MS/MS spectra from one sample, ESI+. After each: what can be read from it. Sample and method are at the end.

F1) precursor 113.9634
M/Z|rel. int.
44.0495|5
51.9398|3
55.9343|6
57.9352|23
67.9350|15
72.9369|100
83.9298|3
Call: Likely inorganic or metal-containing ion. (p = 0.80).

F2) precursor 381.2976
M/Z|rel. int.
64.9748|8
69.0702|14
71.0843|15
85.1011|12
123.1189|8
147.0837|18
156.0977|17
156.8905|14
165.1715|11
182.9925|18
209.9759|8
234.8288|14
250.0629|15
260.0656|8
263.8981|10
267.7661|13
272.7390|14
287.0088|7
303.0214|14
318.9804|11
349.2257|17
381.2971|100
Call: Low-mass fragments fit 85.1011 C6H13+, 69.0702 C5H9+.

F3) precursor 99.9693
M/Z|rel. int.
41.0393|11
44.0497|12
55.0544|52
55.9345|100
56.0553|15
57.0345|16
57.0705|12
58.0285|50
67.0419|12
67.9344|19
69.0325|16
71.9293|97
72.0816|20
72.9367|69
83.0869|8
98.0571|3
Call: Not annotated.

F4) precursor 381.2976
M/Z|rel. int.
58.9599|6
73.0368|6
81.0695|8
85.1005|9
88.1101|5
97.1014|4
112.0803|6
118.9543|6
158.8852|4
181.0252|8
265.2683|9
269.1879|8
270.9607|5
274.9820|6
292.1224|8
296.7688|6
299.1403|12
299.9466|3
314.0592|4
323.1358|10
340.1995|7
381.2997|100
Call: Low-mass fragments fit 97.1014 C7H13+, 85.1005 C6H13+, 81.0695 C6H9+.

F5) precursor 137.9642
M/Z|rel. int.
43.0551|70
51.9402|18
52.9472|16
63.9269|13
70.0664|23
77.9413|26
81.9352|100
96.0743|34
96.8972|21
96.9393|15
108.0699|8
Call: Likely inorganic or metal-containing ion. (p = 0.65).

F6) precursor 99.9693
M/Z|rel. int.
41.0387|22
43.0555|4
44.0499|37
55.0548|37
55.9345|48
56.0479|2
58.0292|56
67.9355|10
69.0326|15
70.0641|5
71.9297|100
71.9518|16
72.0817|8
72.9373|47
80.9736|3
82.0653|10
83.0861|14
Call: Unknown.

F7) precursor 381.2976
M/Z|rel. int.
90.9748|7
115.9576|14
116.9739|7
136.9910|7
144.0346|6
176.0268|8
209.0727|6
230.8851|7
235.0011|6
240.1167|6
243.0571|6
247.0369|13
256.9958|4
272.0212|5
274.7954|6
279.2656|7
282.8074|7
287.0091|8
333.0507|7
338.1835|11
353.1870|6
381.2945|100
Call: Not annotated.

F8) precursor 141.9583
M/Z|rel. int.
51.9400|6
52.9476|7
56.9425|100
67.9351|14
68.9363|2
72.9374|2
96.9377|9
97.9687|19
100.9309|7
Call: Likely inorganic or metal-containing ion. (p = 0.80).

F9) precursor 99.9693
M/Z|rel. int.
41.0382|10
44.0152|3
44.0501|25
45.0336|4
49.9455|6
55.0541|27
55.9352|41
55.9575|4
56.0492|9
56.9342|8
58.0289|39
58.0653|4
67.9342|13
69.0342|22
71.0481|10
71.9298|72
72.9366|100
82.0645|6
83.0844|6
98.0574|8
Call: No confident match or formula.

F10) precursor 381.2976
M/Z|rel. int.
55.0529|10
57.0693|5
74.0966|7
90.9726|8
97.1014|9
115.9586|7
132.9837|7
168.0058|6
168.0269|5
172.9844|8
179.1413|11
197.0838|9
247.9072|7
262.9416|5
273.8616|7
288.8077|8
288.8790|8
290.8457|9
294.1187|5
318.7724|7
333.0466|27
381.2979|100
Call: Low-mass fragments fit 97.1014 C7H13+, 74.0966 C4H12N+, 57.0693 C4H9+.

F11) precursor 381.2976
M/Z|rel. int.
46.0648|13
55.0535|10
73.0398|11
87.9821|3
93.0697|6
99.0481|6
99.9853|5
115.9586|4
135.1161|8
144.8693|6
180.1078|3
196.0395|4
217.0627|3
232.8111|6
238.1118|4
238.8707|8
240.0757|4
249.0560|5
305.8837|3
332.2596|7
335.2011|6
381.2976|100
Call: Low-mass fragments fit 135.1161 C10H15+, 93.0697 C7H9+, 73.0398 C2H5N2O+, 46.0648 C2H8N+.

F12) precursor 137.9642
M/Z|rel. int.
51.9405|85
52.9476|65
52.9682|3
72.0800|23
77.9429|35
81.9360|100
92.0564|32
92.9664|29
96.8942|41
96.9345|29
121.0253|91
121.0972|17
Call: Likely inorganic or metal-containing ion. (p = 0.80).

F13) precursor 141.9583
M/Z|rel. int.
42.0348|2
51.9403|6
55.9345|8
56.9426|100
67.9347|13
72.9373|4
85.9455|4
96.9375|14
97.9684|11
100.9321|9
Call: Likely inorganic or metal-containing ion. (p = 0.80).

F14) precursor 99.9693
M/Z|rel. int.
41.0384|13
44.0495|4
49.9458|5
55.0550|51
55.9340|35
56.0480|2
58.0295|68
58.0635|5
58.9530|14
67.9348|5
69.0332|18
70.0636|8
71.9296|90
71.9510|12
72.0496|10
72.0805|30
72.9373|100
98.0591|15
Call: Unassigned.

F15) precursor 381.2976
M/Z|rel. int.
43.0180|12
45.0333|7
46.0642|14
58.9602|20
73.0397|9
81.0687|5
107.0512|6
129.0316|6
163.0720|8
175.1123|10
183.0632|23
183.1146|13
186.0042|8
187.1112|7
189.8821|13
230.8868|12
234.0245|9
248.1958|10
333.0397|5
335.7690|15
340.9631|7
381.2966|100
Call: Low-mass fragments fit 73.0397 C2H5N2O+, 45.0333 C2H5O+, 43.0180 C2H3O+.

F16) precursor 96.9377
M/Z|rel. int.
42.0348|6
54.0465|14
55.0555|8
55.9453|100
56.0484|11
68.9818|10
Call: Likely inorganic or metal-containing ion. (p = 0.80).

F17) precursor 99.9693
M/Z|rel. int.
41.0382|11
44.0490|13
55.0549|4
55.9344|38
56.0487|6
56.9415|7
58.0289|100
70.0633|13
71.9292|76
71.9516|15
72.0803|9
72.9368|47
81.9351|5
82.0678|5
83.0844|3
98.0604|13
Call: No confident match or formula.

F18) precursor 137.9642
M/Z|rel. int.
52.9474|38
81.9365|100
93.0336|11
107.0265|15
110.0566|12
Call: Likely inorganic or metal-containing ion. (p = 0.65).

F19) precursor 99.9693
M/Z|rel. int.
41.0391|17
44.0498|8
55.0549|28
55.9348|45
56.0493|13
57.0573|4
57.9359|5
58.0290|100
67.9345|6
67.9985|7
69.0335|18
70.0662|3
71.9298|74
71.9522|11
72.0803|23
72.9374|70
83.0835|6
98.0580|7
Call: Unassigned.

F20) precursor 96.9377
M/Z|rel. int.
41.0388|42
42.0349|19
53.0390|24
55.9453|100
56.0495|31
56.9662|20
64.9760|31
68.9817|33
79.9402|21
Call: Likely inorganic or metal-containing ion. A better scan would help confirm this. (p = 0.78).

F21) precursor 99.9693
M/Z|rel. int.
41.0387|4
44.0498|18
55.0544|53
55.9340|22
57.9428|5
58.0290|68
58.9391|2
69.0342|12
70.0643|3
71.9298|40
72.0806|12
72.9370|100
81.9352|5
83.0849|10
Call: No confident match or formula.

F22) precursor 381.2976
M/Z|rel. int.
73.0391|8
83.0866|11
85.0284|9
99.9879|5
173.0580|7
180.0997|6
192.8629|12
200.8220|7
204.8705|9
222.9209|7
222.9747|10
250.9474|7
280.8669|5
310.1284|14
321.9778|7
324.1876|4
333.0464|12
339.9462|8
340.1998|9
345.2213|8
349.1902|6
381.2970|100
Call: Low-mass fragments fit 85.0284 C4H5O2+, 73.0391 C2H5N2O+.

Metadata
Sample origin: Homo sapiens
Mass spectrometer: 6545 Q-TOF LC/MS
Study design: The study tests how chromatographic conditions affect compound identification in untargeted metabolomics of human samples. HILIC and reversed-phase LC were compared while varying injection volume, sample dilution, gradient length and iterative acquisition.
Dose: 15 uL injection
Dataset: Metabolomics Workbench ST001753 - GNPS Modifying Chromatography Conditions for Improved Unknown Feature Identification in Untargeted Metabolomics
Tags: GNPS
